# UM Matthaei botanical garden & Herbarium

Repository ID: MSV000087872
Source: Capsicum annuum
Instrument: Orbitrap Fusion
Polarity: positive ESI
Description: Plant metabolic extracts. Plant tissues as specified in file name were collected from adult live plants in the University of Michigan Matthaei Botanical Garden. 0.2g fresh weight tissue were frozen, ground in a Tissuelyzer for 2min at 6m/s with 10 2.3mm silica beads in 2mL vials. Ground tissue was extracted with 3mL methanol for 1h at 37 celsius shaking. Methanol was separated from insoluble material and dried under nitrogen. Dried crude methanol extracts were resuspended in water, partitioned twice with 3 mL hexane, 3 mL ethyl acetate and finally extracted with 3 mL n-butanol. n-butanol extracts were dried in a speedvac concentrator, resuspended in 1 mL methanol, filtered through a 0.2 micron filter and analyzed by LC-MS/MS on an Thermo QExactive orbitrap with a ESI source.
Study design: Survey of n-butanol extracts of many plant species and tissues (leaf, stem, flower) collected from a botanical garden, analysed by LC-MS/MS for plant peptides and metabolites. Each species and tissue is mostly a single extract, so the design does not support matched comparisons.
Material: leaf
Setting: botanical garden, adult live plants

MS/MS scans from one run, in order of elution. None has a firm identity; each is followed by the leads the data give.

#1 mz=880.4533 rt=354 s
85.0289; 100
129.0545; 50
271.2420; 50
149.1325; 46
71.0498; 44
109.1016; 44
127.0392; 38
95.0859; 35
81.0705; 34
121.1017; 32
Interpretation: Likely MalonylHexsose + Hexsose-deoxyHexose + C20H32, C=CC(C)(CCC=C(C)CCC=C(C)CCC=C(C)COC1OC(COC(=O)CC(=O)O)C(O)C(O)C1O)OC1OC(CO)C(OC2OC(C)C(O)C(O)C2O)C(O)C1O or a close isomer (C41H66O19, [M+NH4]+). Class: Prenol lipids.
Peak formulas, by exact mass: 271.2420: C20H31+; 149.1325: C11H17+; 129.0545: C6H9O3+; 127.0392: C6H7O3+; 121.1017: C9H13+; 109.1016: C8H13+; 95.0859: C7H11+; 85.0289: C4H5O2+; 81.0705: C6H9+; 71.0498: C4H7O+

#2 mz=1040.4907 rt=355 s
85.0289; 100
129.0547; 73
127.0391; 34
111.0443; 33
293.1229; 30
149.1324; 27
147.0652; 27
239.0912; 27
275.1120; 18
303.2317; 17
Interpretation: Ion C47H78NO24+, likely [M+NH4]+ of C47H74O24; structure open.
Peak formulas, by exact mass: 303.2317: C20H31O2+; 293.1229: C12H21O8+; 275.1120: C12H19O7+; 239.0912: C12H15O5+; 149.1324: C11H17+; 147.0652: C6H11O4+; 129.0547: C6H9O3+; 127.0391: C6H7O3+; 111.0443: C6H7O2+; 85.0289: C4H5O2+

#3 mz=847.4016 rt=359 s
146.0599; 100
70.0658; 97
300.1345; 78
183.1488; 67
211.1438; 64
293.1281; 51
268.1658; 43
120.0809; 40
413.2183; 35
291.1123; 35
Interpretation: Tentative composition C47H55N6O9+.
Peak formulas, by exact mass: 300.1345: C16H18N3O3+; 293.1281: C18H17N2O2+; 291.1123: C18H15N2O2+; 268.1658: C13H22N3O3+; 211.1438: C11H19N2O2+; 183.1488: C10H19N2O+; 146.0599: C9H8NO+; 120.0809: C8H10N+; 70.0658: C4H8N+

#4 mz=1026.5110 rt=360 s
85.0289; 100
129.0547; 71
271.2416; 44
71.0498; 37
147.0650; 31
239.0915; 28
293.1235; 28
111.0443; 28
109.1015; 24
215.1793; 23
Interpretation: [M+NH4]+ of C47H76O23; a weak lead is C=CC(C)(CCC=C(C)CCC=C(C)CCC=C(C)COC1OC(COC(=O)CC(=O)O)C(OC2OC(C)C(O)C(O)C2O)C(O)C1O)OC1OC(CO)C(OC2OC(C)C(O)C(O)C2O)C(O)C1O or something close to it.
Structure candidates for C47H76O23 [M+NH4]+, most likely first: C=CC(C)(CCC=C(C)CCC=C(C)CCC=C(C)COC1OC(COC(=O)CC(=O)O)C(OC2OC(C)C(O)C(O)C2O)C(O)C1O)OC1OC(CO)C(OC2OC(C)C(O)C(O)C2O)C(O)C1O, p=0.40; Nicotianoside IV, C=CC(C)(CCC=C(C)CCC=C(C)CCC=C(C)COC1OC(CO)C(OC2OC(C)C(O)C(O)C2O)C(O)C1O)OC1OC(COC(=O)CC(=O)O)C(OC2OC(C)C(O)C(O)C2O)C(O)C1O, p=0.14; something else, p=0.46
Peak formulas, by exact mass: 293.1235: C12H21O8+; 271.2416: C20H31+; 239.0915: C12H15O5+; 215.1793: C16H23+; 147.0650: C6H11O4+; 129.0547: C6H9O3+; 111.0443: C6H7O2+; 109.1015: C8H13+; 85.0289: C4H5O2+; 71.0498: C4H7O+

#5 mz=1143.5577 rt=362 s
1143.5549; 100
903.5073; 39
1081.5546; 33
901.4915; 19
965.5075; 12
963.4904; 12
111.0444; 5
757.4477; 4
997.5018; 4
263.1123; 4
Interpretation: Tentative composition C54H88NaO24+.
Peak formulas, by exact mass: 1143.5549: precursor; 1081.5546: C53H86NaO21+ (loss of CH2O3); 997.5018: C50H77O20+; 965.5075: C48H78NaO18+; 963.4904: C48H76NaO18+; 903.5073: C47H76NaO15+; 901.4915: C47H74NaO15+; 263.1123: C11H19O7+; 111.0444: C6H7O2+

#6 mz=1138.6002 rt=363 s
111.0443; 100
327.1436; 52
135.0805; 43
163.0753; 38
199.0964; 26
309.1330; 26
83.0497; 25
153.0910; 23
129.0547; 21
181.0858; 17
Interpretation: Ion C54H92NO24+, likely [M+NH4]+ of C54H88O24; structure open.
Peak formulas, by exact mass: 327.1436: C16H23O7+; 309.1330: C16H21O6+; 199.0964: C10H15O4+; 181.0858: C10H13O3+; 163.0753: C10H11O2+; 153.0910: C9H13O2+; 135.0805: C9H11O+; 129.0547: C6H9O3+; 111.0443: C6H7O2+; 83.0497: C5H7O+

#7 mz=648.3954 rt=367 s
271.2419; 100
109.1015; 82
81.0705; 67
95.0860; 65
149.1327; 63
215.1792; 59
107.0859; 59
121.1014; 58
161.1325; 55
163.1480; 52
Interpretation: [M+NH4]+ of C32H54O12; a weak lead is Lyciumoside I, C=CC(C)(CCC=C(C)CCC=C(C)CCC=C(C)COC1OC(CO)C(O)C(O)C1O)OC1OC(CO)C(O)C(O)C1O or something close to it. Class: Prenol lipids.
Peak formulas, by exact mass: 271.2419: C20H31+; 215.1792: C16H23+; 163.1480: C12H19+; 161.1325: C12H17+; 149.1327: C11H17+; 121.1014: C9H13+; 109.1015: C8H13+; 107.0859: C8H11+; 95.0860: C7H11+; 81.0705: C6H9+

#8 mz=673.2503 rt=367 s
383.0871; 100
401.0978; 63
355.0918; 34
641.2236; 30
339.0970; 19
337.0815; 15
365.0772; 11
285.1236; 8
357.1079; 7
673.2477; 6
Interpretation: Ion C35H37N4O10+, likely [M+H]+ of C35H36N4O10; structure open.
Peak formulas, by exact mass: 673.2477: precursor; 641.2236: C34H33N4O9+ (loss of CH4O); 401.0978: C19H17N2O8+; 383.0871: C19H15N2O7+; 365.0772: C19H13N2O6+; 357.1079: C18H17N2O6+; 355.0918: C18H15N2O6+; 339.0970: C18H15N2O5+; 337.0815: C18H13N2O5+; 285.1236: C16H17N2O3+

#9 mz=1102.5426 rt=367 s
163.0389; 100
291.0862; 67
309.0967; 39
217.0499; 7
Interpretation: Tentative composition C51H85NNaO23+. This ion alone may not settle the call.
Peak formulas, by exact mass: 309.0967: C15H17O7+; 291.0862: C15H15O6+; 217.0499: C12H9O4+; 163.0389: C9H7O3+

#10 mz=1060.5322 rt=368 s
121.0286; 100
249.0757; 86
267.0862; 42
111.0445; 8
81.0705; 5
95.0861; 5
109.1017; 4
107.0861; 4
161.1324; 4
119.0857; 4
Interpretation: Tentative composition C51H82NO22+.
Peak formulas, by exact mass: 267.0862: C13H15O6+; 249.0757: C13H13O5+; 161.1324: C12H17+; 121.0286: C7H5O2+; 119.0857: C9H11+; 111.0445: C6H7O2+; 109.1017: C8H13+; 107.0861: C8H11+; 95.0861: C7H11+; 81.0705: C6H9+

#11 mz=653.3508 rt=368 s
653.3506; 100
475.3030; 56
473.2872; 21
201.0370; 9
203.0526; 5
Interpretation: [M+Na]+ of C32H54O12; a weak lead is Lyciumoside I, C=CC(C)(CCC=C(C)CCC=C(C)CCC=C(C)COC1OC(CO)C(O)C(O)C1O)OC1OC(CO)C(O)C(O)C1O or something close to it. Class: Prenol lipids.
Structure candidates for C32H54O12 [M+Na]+, most likely first: Lyciumoside I, C=CC(C)(CCC=C(C)CCC=C(C)CCC=C(C)COC1OC(CO)C(O)C(O)C1O)OC1OC(CO)C(O)C(O)C1O, p=0.06; CC(=CCCC(C)=CCOC1OC(CO)C(O)C(O)C1O)CCC=C(C)CCC=C(C)COC1OC(CO)C(O)C(O)C1O, p=0.04; something else, p=0.90
Peak formulas, by exact mass: 653.3506: precursor; 475.3030: C26H44NaO6+; 473.2872: C26H42NaO6+; 203.0526: C6H12NaO6+; 201.0370: C6H10NaO6+

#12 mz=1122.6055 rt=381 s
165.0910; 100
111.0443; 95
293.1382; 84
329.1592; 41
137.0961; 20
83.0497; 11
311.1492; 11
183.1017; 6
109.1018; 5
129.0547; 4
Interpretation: Ion C54H92NO23+, likely [M+NH4]+ of C54H88O23; structure open.
Peak formulas, by exact mass: 329.1592: C16H25O7+; 311.1492: C16H23O6+; 293.1382: C16H21O5+; 183.1017: C10H15O3+; 165.0910: C10H13O2+; 137.0961: C9H13O+; 129.0547: C6H9O3+; 111.0443: C6H7O2+; 109.1018: C8H13+; 83.0497: C5H7O+

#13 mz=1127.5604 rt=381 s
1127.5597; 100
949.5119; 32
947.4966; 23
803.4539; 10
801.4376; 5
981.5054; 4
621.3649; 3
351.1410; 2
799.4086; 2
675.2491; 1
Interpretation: Tentative composition C54H88NaO23+.
Peak formulas, by exact mass: 1127.5597: precursor; 949.5119: C48H78NaO17+; 947.4966: C48H76NaO17+; 803.4539: C42H68NaO13+; 799.4086: C38H64NaO16+; 621.3649: C34H53O10+; 351.1410: C16H24NaO7+

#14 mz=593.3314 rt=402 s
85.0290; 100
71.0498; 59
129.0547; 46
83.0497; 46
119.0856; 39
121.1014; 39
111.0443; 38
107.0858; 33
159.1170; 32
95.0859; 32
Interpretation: Tentative composition C32H49O10+.
Peak formulas, by exact mass: 159.1170: C12H15+; 129.0547: C6H9O3+; 121.1014: C9H13+; 119.0856: C9H11+; 111.0443: C6H7O2+; 107.0858: C8H11+; 95.0859: C7H11+; 85.0290: C4H5O2+; 83.0497: C5H7O+; 71.0498: C4H7O+

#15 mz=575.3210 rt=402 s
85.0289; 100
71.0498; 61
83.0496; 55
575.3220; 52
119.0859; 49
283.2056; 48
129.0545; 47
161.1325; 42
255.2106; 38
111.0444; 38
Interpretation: Tentative composition C32H47O9+.
Peak formulas, by exact mass: 575.3220: precursor; 283.2056: C20H27O+; 255.2106: C19H27+; 161.1325: C12H17+; 129.0545: C6H9O3+; 119.0859: C9H11+; 111.0444: C6H7O2+; 85.0289: C4H5O2+; 83.0496: C5H7O+; 71.0498: C4H7O+

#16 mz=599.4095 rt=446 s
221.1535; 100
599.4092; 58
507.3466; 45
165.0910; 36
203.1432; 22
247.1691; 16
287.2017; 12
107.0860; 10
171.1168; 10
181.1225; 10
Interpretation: Tentative composition C40H55O4+. Class: Prenol lipids.
Peak formulas, by exact mass: 599.4092: precursor; 507.3466: C33H47O4+ (loss of C7H8); 287.2017: C19H27O2+; 247.1691: C16H23O2+; 221.1535: C14H21O2+; 203.1432: C14H19O+; 181.1225: C11H17O2+; 171.1168: C13H15+; 165.0910: C10H13O2+; 107.0860: C8H11+

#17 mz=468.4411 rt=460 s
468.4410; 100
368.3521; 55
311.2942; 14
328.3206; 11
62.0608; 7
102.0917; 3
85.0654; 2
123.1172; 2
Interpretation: Likely CCCCCCCCCCCCCCCCCC(=O)OCCN1C(C)(C)CC(O)CC1(C)C or a close isomer (C29H57NO3, [M+H]+).
Structure candidates for C29H57NO3 [M+H]+, most likely first: CCCCCCCCCCCCCCCCCC(=O)OCCN1C(C)(C)CC(O)CC1(C)C, p=0.71; something else, p=0.29
Peak formulas, by exact mass: 468.4410: precursor; 368.3521: C23H46NO2+; 328.3206: C20H42NO2+; 311.2942: C20H39O2+; 123.1172: C9H15+; 102.0917: C5H12NO+; 85.0654: C5H9O+; 62.0608: C2H8NO+

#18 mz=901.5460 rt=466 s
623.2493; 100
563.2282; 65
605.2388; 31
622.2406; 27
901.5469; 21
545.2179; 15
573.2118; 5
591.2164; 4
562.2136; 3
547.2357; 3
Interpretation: [M+H]+ of C55H72N4O7; a weak lead is C=CC1=C(C)C2=NC1=CC1=NC(=C(CC)C1=CO)C=c1[nH]c3c(c1C)C(=O)C(O)(C(=O)OC)C=3C1=NC(=C2)C(C)C1CCC(=O)OCC=C(C)CCCC(C)CCCC(C)CCCC(C)C or something close to it.
Structure candidates for C55H72N4O7 [M+H]+, most likely first: C=CC1=C(C)C2=NC1=CC1=NC(=C(CC)C1=CO)C=c1[nH]c3c(c1C)C(=O)C(O)(C(=O)OC)C=3C1=NC(=C2)C(C)C1CCC(=O)OCC=C(C)CCCC(C)CCCC(C)CCCC(C)C, p=0.51; something else, p=0.49
Peak formulas, by exact mass: 901.5469: precursor; 623.2493: C35H35N4O7+; 605.2388: C35H33N4O6+; 563.2282: C33H31N4O5+; 545.2179: C33H29N4O4+

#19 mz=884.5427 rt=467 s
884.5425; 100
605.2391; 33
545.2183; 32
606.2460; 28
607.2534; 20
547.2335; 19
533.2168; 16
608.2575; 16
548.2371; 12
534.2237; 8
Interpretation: Tentative composition C55H71N4O6+. The selected precursor is its M+1 isotope peak.

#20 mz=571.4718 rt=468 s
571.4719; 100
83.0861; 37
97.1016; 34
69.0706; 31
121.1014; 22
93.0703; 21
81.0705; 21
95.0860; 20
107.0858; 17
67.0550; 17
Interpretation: Tentative composition C37H63O4+.
Peak formulas, by exact mass: 571.4719: precursor; 121.1014: C9H13+; 107.0858: C8H11+; 97.1016: C7H13+; 95.0860: C7H11+; 93.0703: C7H9+; 83.0861: C6H11+; 81.0705: C6H9+; 69.0706: C5H9+; 67.0550: C5H7+

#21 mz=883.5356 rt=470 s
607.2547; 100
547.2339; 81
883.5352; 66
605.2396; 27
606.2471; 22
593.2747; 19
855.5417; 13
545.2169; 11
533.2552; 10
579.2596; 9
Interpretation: Ion C55H71N4O6+, likely [M+H]+ of C55H70N4O6; structure open. Class: Tetrapyrroles and derivatives.
Structure candidates for C55H70N4O6 [M+H]+, most likely first: C=CC1=C(C)C2=NC1=CC1=NC(=C(CC)C1=CO)C=C1N=C3C(=C1C)C(=O)C(C(=O)OC)C3=C1NC(=C2)C(C)C1CCC(=O)OCC=C(C)CCCC(C)CCCC1(C)CCC1C(C)C, p=0.08; C=Cc1c(C)c2cc3nc(c4c5[nH]c(cc6nc(cc1[nH]2)C(C=O)=C6CC)c(C)c5C(=O)C4C(=O)OC)C(CCC(=O)OCC=C(C)CCCC(C)CCCC(C)CCC=C(C)C)C3C (in silico), p=0.03; C=CC1=C(C)C2=NC1=CC1=NC(=CC3=NC4=C(C5=NC(=C2)C(C)C5CCC(=O)OCC=C(C)CCCC(C)CCCC(C)CCC=C(C)C)C(O)(C(=O)OC)C(=O)C4=C3C)C(CC)=C1C (in silico), p=0.03; something else, p=0.86
Peak formulas, by exact mass: 883.5352: precursor; 855.5417: C54H71N4O5+ (loss of CO); 607.2547: C35H35N4O6+; 606.2471: C35H34N4O6+•; 605.2396: C35H33N4O6+; 593.2747: C35H37N4O5+; 579.2596: C34H35N4O5+; 547.2339: C33H31N4O4+; 533.2552: C33H33N4O3+

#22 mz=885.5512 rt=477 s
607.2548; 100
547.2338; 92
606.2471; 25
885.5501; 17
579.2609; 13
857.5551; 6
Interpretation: [M+H]+ of C55H72N4O6; a weak lead is Pheophytin-b, C=Cc1c(C)c2cc3nc(c4c5[nH]c(cc6nc(cc1[nH]2)C(C=O)=C6CC)c(C)c5C(=O)C4C(=O)OC)C(CCC(=O)OCC=C(C)CCCC(C)CCCC(C)CCCC(C)C)C3C or something close to it. Class: Tetrapyrroles and derivatives.
Structure candidates for C55H72N4O6 [M+H]+, most likely first: Pheophytin-b, C=Cc1c(C)c2cc3nc(c4c5[nH]c(cc6nc(cc1[nH]2)C(C=O)=C6CC)c(C)c5C(=O)C4C(=O)OC)C(CCC(=O)OCC=C(C)CCCC(C)CCCC(C)CCCC(C)C)C3C, p=0.67; something else, p=0.33
Peak formulas, by exact mass: 885.5501: precursor; 607.2548: C35H35N4O6+; 606.2471: C35H34N4O6+•; 579.2609: C34H35N4O5+; 547.2338: C33H31N4O4+

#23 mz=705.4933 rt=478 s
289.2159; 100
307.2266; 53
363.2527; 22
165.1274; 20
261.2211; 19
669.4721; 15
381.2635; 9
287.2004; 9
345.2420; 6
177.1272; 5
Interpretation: Losses from the precursor: 2 H2O to 669.4721. Small ions: 165.1274 C11H17O+. No formula scored well. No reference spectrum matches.

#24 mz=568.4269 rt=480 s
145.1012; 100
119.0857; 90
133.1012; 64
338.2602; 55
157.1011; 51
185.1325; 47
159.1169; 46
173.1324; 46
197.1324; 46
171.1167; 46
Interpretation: Small ions: 173.1324 C13H17+, 171.1167 C13H15+, 159.1169 C12H15+, 157.1011 C12H13+, 145.1012 C11H13+, 133.1012 C10H13+, 119.0857 C9H11+. Formula candidates: C38H54N3O+ (100% of fragment height). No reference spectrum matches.

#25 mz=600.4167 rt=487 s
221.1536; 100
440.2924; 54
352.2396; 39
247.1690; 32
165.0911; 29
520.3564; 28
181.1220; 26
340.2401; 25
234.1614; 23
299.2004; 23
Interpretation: Small ions: 165.0911 C10H13O2+. No formula scored well. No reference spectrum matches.

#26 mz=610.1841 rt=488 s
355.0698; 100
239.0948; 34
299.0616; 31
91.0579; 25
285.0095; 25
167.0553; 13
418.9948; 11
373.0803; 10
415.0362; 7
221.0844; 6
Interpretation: Reads as siloxane background ion.

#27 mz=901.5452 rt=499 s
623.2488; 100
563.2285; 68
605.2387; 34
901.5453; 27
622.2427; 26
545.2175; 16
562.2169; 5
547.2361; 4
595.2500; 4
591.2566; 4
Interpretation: [M+H]+ of C55H72N4O7; a weak lead is C=CC1=C(C)C2=NC1=CC1=NC(=C(CC)C1=CO)C=c1[nH]c3c(c1C)C(=O)C(O)(C(=O)OC)C=3C1=NC(=C2)C(C)C1CCC(=O)OCC=C(C)CCCC(C)CCCC(C)CCCC(C)C or something close to it.
Structure candidates for C55H72N4O7 [M+H]+, most likely first: C=CC1=C(C)C2=NC1=CC1=NC(=C(CC)C1=CO)C=c1[nH]c3c(c1C)C(=O)C(O)(C(=O)OC)C=3C1=NC(=C2)C(C)C1CCC(=O)OCC=C(C)CCCC(C)CCCC(C)CCCC(C)C, p=0.50; something else, p=0.50
Peak formulas, by exact mass: 901.5453: precursor; 623.2488: C35H35N4O7+; 622.2427: C35H34N4O7+•; 605.2387: C35H33N4O6+; 563.2285: C33H31N4O5+; 545.2175: C33H29N4O4+

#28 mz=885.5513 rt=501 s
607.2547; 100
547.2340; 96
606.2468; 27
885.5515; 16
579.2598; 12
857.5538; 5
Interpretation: [M+H]+ of C55H72N4O6; a weak lead is Pheophytin-b, C=Cc1c(C)c2cc3nc(c4c5[nH]c(cc6nc(cc1[nH]2)C(C=O)=C6CC)c(C)c5C(=O)C4C(=O)OC)C(CCC(=O)OCC=C(C)CCCC(C)CCCC(C)CCCC(C)C)C3C or something close to it. Class: Tetrapyrroles and derivatives.
Structure candidates for C55H72N4O6 [M+H]+, most likely first: Pheophytin-b, C=Cc1c(C)c2cc3nc(c4c5[nH]c(cc6nc(cc1[nH]2)C(C=O)=C6CC)c(C)c5C(=O)C4C(=O)OC)C(CCC(=O)OCC=C(C)CCCC(C)CCCC(C)CCCC(C)C)C3C, p=0.67; something else, p=0.33
Peak formulas, by exact mass: 885.5515: precursor; 607.2547: C35H35N4O6+; 606.2468: C35H34N4O6+•; 579.2598: C34H35N4O5+; 547.2340: C33H31N4O4+

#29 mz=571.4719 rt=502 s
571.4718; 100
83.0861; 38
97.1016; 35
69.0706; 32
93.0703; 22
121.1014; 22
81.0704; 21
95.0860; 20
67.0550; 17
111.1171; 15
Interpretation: Tentative composition C37H63O4+.
Peak formulas, by exact mass: 571.4718: precursor; 121.1014: C9H13+; 111.1171: C8H15+; 97.1016: C7H13+; 95.0860: C7H11+; 93.0703: C7H9+; 83.0861: C6H11+; 81.0704: C6H9+; 69.0706: C5H9+; 67.0550: C5H7+

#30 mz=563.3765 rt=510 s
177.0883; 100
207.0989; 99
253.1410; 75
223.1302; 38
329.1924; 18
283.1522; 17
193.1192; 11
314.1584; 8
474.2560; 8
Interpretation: No formula scored well. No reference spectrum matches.
